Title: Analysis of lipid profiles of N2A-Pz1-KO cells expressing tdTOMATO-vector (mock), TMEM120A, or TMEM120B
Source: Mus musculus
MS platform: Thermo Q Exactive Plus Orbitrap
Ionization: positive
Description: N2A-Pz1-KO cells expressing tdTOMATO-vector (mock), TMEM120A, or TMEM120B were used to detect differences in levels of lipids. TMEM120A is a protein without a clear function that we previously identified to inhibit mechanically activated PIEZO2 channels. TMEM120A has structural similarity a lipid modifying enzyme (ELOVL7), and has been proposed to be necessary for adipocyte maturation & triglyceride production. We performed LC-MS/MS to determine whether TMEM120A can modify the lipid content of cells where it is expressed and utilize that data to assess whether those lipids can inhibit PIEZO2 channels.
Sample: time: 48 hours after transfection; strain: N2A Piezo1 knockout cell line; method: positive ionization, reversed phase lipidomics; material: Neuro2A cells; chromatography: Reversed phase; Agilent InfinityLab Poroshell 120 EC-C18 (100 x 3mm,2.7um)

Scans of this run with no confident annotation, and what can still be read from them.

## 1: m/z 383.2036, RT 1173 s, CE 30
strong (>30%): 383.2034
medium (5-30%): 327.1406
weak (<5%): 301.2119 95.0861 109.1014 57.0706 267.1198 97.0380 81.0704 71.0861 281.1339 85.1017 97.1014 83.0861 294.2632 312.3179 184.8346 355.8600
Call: Ion formula C18H32NaO7+; adduct and structure open. A better scan would help confirm this.

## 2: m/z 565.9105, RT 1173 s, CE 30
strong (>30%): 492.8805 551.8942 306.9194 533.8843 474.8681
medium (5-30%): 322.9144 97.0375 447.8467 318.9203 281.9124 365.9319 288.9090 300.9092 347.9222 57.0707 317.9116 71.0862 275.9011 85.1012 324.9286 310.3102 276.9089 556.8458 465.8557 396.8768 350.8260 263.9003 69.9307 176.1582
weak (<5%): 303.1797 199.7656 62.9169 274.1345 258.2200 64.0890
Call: Reads as inorganic or metal-containing ion. Confidence 0.80.

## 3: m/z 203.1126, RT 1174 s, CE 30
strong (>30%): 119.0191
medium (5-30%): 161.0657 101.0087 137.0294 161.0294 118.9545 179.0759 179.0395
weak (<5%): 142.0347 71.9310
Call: Probably not a sample metabolite as such: magnesium adduct ion, MgC8H19O4+. Confidence 0.80. The spectrum may be mixed.

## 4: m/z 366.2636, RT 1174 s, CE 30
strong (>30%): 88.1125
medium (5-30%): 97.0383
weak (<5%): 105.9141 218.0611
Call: Tentative composition C21H36NO4+. Confidence 0.78.
Assigned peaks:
88.1125 = C5H14N+

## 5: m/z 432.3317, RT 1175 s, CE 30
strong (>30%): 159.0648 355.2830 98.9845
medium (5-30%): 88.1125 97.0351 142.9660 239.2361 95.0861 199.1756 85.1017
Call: Tentative composition C23H46NO6+.

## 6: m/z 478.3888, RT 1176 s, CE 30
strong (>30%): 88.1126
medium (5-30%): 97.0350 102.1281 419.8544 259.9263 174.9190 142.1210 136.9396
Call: Candidate ion formulas, none certain: C29H52NO4+ (46% of fragment height). Under C29H52NO4+: peaks explained: 102.1281 C6H16N+, 88.1126 C5H14N+.

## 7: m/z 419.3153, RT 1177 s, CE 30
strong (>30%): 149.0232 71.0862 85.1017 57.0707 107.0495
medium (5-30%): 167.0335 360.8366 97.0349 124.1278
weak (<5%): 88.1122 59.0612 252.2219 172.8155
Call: By mass alone: 107.0495 C7H7O+, 85.1017 C6H13+.

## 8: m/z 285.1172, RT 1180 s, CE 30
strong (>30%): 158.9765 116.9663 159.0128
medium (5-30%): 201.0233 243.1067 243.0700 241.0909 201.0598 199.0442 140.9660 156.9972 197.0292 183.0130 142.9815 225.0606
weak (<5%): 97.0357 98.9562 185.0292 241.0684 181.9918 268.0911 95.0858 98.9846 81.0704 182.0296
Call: Unassigned. The spectrum may be mixed.
